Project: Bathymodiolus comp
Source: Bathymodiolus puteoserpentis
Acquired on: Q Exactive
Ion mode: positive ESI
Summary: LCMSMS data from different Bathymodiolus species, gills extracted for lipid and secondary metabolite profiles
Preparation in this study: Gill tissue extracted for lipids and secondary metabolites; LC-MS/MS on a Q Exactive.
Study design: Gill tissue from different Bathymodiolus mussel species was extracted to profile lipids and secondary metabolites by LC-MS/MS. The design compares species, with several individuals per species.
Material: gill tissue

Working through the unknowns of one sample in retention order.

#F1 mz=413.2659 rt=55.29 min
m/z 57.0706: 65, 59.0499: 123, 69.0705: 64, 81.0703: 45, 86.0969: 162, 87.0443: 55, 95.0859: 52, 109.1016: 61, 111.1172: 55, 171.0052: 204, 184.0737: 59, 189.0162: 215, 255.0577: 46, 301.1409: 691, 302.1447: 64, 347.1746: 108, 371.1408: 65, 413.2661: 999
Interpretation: Fragments with one fitting formula: 111.1172 C8H15+, 109.1016 C8H13+, 95.0859 C7H11+, 87.0443 C4H7O2+, 86.0969 C5H12N+, 81.0703 C6H9+, 69.0705 C5H9+.

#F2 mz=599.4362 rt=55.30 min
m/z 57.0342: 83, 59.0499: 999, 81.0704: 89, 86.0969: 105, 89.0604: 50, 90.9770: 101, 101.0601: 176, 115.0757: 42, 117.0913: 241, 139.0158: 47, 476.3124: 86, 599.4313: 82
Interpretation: Fragments with one fitting formula: 117.0913 C6H13O2+, 101.0601 C5H9O2+, 89.0604 C4H9O2+, 86.0969 C5H12N+, 81.0704 C6H9+, 57.0342 C3H5O+.

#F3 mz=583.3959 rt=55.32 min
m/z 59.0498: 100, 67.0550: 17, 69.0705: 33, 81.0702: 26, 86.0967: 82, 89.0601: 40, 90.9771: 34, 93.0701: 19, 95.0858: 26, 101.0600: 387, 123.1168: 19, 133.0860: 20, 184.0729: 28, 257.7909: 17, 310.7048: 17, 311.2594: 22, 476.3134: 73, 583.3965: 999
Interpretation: Tentative formulas, best first: C31H55N2O8+, score 0.11. Fragments with one fitting formula: 133.0860 C6H13O3+, 101.0600 C5H9O2+, 95.0858 C7H11+, 89.0601 C4H9O2+, 86.0967 C5H12N+, 81.0702 C6H9+, 69.0705 C5H9+, 59.0498 C3H7O+.

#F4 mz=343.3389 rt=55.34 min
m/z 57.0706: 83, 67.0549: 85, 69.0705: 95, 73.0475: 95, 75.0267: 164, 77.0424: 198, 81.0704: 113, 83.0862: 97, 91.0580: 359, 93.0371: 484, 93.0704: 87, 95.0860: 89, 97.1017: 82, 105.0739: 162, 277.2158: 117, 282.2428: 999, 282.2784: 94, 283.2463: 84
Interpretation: Fragments with one fitting formula: 97.1017 C7H13+, 95.0860 C7H11+, 93.0704 C7H9+, 83.0862 C6H11+, 81.0704 C6H9+, 69.0705 C5H9+, 67.0549 C5H7+.

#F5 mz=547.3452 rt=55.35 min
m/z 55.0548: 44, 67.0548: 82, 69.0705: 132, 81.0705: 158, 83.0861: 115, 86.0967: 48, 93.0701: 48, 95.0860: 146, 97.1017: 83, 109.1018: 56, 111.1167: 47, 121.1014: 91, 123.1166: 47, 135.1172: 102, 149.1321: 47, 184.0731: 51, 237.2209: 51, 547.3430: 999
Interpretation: Fragments with one fitting formula: 135.1172 C10H15+, 121.1014 C9H13+, 111.1167 C8H15+, 109.1018 C8H13+, 97.1017 C7H13+, 95.0860 C7H11+, 93.0701 C7H9+, 86.0967 C5H12N+, 83.0861 C6H11+, 81.0705 C6H9+, 69.0705 C5H9+, 67.0548 C5H7+, 55.0548 C4H7+.

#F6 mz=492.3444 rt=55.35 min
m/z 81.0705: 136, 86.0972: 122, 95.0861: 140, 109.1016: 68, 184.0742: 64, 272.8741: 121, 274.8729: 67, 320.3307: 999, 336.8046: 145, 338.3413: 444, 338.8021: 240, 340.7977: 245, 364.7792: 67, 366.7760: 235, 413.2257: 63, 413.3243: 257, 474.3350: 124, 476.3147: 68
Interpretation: Composition C25H51NO6P+; not identified further.

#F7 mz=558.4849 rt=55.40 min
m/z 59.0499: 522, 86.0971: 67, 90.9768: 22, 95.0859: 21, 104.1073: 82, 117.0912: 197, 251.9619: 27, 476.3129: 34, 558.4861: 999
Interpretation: Likely the lipid Cer 34:2;O2 (C34H65NO3, [M+Na]+). This ion alone may not settle the call.
Annotated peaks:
59.0499 = C3H7O+
86.0971 = C5H12N+
95.0859 = C7H11+
104.1073 = C5H14NO+
117.0912 = C6H13O2+
558.4861 = C34H65NNaO3+ (precursor)

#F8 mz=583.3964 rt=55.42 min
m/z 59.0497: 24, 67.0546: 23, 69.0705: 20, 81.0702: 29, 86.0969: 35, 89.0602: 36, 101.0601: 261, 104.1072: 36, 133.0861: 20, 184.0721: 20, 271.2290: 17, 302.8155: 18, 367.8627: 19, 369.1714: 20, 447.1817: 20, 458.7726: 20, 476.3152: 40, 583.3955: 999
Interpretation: Fragments with one fitting formula: 133.0861 C6H13O3+, 104.1072 C5H14NO+, 101.0601 C5H9O2+, 89.0602 C4H9O2+, 86.0969 C5H12N+, 81.0702 C6H9+, 69.0705 C5H9+, 67.0546 C5H7+, 59.0497 C3H7O+.

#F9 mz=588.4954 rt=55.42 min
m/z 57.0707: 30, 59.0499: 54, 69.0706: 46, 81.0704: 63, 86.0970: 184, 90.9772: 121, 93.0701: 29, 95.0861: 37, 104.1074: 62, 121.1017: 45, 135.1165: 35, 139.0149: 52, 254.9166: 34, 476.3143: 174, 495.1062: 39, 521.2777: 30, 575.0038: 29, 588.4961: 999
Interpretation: Fragments with one fitting formula: 121.1017 C9H13+, 104.1074 C5H14NO+, 95.0861 C7H11+, 93.0701 C7H9+, 86.0970 C5H12N+, 81.0704 C6H9+, 69.0706 C5H9+, 59.0499 C3H7O+. Possible markers: 104.1074 (choline), 86.0970 (leucine or isoleucine immonium).

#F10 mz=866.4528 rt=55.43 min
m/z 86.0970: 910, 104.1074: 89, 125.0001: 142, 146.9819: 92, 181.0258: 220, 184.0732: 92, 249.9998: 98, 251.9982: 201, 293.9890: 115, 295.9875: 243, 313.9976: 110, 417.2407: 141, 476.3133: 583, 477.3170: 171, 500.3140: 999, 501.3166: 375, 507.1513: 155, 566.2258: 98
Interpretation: Fragments with one fitting formula: 104.1074 C5H14NO+, 86.0970 C5H12N+.

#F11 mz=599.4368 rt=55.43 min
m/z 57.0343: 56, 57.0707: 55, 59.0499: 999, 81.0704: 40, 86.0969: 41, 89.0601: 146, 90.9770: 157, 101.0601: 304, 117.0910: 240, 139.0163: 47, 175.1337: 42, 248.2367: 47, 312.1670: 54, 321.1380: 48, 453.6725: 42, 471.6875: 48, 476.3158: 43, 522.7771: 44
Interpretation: [M+H]+ of C30H62O11; a weak lead is CC(O)COC(C)COC(C)COC(C)COC(C)COCC(C)OCC(C)OCC(C)OCC(C)OCC(C)O or something close to it. Likely class: Organooxygen compounds.
Annotated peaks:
57.0343 = C3H5O+
57.0707 = C4H9+
59.0499 = C3H7O+
81.0704 = C6H9+
89.0601 = C4H9O2+
101.0601 = C5H9O2+
117.0910 = C6H13O2+
175.1337 = C9H19O3+
Possible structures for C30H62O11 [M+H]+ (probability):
PPG (10), CC(O)COC(C)COC(C)COC(C)COC(C)COC(C)COC(C)COC(C)COC(C)COC(C)CO: 30%
CC(O)COC(C)COC(C)COC(C)COC(C)COCC(C)OCC(C)OCC(C)OCC(C)OCC(C)O: 13%
other: 57%

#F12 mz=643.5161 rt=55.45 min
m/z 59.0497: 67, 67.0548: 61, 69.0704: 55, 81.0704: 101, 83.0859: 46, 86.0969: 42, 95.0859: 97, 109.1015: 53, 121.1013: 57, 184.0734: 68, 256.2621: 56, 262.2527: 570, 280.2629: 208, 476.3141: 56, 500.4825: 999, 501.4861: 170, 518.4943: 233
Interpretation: [M+H]+ of C36H71N2O5P; a weak lead is CCCCCCCCCC=CCCC=CC(O)C(COP(=O)(O)CCN)NC(=O)CCCCCCCCCCCCCCC or something close to it. Likely class: Sphingolipids.
Annotated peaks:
59.0497 = C3H7O+
67.0548 = C5H7+
69.0704 = C5H9+
81.0704 = C6H9+
83.0859 = C6H11+
86.0969 = C5H12N+
95.0859 = C7H11+
109.1015 = C8H13+
121.1013 = C9H13+
184.0734 = C5H15NO4P+
262.2527 = C18H32N+
500.4825 = C34H62NO+
518.4943 = C34H64NO2+
Possible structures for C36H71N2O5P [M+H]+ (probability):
CCCCCCCCCC=CCCC=CC(O)C(COP(=O)(O)CCN)NC(=O)CCCCCCCCCCCCCCC: 38%
other: 62%

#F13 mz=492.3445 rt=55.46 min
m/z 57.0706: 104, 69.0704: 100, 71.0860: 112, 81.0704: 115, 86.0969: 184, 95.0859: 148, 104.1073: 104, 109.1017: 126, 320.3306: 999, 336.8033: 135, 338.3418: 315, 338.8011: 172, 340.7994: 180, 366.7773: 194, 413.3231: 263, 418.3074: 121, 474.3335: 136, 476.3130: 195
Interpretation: Composition C25H51NO6P+; not identified further.

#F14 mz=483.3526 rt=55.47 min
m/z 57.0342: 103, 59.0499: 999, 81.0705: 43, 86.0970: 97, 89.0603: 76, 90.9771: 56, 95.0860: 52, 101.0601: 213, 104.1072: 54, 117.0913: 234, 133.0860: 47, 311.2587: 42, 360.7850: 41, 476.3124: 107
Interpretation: Likely PPG (8), CC(O)COC(C)COC(C)COC(C)COC(C)COC(C)COC(C)COC(C)CO or a close isomer (C24H50O9, [M+H]+). Likely class: Organooxygen compounds.
Annotated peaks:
57.0342 = C3H5O+
59.0499 = C3H7O+
81.0705 = C6H9+
89.0603 = C4H9O2+
95.0860 = C7H11+
101.0601 = C5H9O2+
117.0913 = C6H13O2+
133.0860 = C6H13O3+
Possible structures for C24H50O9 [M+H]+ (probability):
PPG (8), CC(O)COC(C)COC(C)COC(C)COC(C)COC(C)COC(C)COC(C)CO: 13%
CC(O)COC(C)COC(C)COC(C)COCC(C)OCC(C)OCC(C)OCC(C)O: 8%
other: 79%

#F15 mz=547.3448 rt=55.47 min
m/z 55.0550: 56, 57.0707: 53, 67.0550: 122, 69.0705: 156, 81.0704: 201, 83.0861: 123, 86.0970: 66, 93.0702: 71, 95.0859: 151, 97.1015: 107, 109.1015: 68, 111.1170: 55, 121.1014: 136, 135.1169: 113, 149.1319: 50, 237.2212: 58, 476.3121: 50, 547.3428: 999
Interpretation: Fragments with one fitting formula: 135.1169 C10H15+, 121.1014 C9H13+, 111.1170 C8H15+, 109.1015 C8H13+, 97.1015 C7H13+, 95.0859 C7H11+, 93.0702 C7H9+, 86.0970 C5H12N+, 83.0861 C6H11+, 81.0704 C6H9+, 69.0705 C5H9+, 67.0550 C5H7+.

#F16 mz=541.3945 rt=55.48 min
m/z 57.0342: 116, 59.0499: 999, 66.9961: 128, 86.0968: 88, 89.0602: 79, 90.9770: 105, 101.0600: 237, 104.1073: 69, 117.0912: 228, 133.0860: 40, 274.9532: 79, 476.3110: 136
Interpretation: [M+H]+ of C27H56O10, probably PPG (9), CC(O)COC(C)COC(C)COC(C)COC(C)COC(C)COC(C)COC(C)COC(C)CO.
Annotated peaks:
57.0342 = C3H5O+
59.0499 = C3H7O+
89.0602 = C4H9O2+ from *COC(C)CO
101.0600 = C5H9O2+
117.0912 = C6H13O2+
133.0860 = C6H13O3+
Possible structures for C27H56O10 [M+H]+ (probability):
PPG (9), CC(O)COC(C)COC(C)COC(C)COC(C)COC(C)COC(C)COC(C)COC(C)CO: 71%
other: 29%

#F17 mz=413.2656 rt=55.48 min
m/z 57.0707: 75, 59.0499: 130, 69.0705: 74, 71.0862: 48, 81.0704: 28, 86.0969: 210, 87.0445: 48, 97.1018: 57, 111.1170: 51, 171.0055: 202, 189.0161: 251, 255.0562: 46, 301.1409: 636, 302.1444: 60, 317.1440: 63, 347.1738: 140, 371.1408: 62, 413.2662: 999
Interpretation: Fragments with one fitting formula: 111.1170 C8H15+, 97.1018 C7H13+, 87.0445 C4H7O2+, 86.0969 C5H12N+, 71.0862 C5H11+, 69.0705 C5H9+.

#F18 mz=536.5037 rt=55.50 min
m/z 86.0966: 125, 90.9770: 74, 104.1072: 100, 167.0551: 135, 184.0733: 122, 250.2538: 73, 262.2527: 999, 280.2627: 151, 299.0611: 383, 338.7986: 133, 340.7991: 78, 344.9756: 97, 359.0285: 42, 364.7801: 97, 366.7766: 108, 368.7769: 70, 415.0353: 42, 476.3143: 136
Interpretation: Composition C34H66NO3+; not identified further.

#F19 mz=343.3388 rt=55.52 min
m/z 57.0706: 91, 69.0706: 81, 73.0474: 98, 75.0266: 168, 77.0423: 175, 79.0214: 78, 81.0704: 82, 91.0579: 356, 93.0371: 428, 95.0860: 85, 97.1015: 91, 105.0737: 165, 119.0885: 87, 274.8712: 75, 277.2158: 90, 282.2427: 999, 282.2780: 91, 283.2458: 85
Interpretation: Fragments with one fitting formula: 97.1015 C7H13+, 95.0860 C7H11+, 81.0704 C6H9+, 69.0706 C5H9+.

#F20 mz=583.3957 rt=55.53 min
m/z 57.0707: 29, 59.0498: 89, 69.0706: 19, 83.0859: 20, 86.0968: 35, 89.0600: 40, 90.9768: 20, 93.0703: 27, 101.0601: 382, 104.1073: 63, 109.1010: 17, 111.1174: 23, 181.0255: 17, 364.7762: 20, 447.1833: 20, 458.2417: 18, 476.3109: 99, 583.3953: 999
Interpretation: Tentative formulas, best first: C31H55N2O8+, score 0.36. Fragments with one fitting formula: 111.1174 C8H15+, 104.1073 C5H14NO+, 101.0601 C5H9O2+, 93.0703 C7H9+, 89.0600 C4H9O2+, 86.0968 C5H12N+, 83.0859 C6H11+, 59.0498 C3H7O+. Possible markers: 104.1073 (choline).

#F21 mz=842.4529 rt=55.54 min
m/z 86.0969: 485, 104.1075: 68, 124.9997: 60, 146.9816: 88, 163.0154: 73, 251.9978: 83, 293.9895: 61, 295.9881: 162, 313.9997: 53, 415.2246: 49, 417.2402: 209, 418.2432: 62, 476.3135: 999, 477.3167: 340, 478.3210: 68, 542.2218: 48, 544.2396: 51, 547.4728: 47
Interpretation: Fragments with one fitting formula: 104.1075 C5H14NO+, 86.0969 C5H12N+.

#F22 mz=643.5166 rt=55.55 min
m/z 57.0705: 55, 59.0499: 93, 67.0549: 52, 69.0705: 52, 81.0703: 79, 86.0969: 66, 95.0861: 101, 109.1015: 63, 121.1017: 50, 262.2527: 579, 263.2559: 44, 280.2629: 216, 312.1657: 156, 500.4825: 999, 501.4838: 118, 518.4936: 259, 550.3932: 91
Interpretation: [M+H]+ of C36H71N2O5P; a weak lead is CCCCCCCCCC=CCCC=CC(O)C(COP(=O)(O)CCN)NC(=O)CCCCCCCCCCCCCCC or something close to it.
Annotated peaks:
57.0705 = C4H9+
59.0499 = C3H7O+
67.0549 = C5H7+
69.0705 = C5H9+
81.0703 = C6H9+
86.0969 = C5H12N+
95.0861 = C7H11+
109.1015 = C8H13+
121.1017 = C9H13+
262.2527 = C18H32N+
500.4825 = C34H62NO+
518.4936 = C34H64NO2+
Possible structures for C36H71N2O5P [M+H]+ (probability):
CCCCCCCCCC=CCCC=CC(O)C(COP(=O)(O)CCN)NC(=O)CCCCCCCCCCCCCCC: 37%
other: 63%

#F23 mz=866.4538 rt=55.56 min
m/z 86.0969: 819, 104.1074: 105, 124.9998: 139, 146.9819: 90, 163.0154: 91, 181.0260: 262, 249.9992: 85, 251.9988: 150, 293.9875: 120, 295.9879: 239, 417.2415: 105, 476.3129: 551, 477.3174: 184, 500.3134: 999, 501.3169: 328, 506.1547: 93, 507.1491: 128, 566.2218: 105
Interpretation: Fragments with one fitting formula: 104.1074 C5H14NO+, 86.0969 C5H12N+.

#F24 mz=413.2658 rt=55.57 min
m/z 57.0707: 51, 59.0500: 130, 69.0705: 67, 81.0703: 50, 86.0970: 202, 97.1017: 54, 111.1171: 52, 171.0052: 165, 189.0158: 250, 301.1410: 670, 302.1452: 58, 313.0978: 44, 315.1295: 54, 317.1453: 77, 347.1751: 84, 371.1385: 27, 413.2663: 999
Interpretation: Fragments with one fitting formula: 111.1171 C8H15+, 97.1017 C7H13+, 86.0970 C5H12N+, 81.0703 C6H9+, 69.0705 C5H9+.

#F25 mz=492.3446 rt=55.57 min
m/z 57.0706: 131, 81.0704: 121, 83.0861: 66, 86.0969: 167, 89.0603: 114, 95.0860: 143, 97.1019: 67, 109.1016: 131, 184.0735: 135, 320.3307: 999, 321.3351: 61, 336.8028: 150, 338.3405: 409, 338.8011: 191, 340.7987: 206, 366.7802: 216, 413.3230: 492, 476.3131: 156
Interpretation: Composition C25H51NO6P+; not identified further.
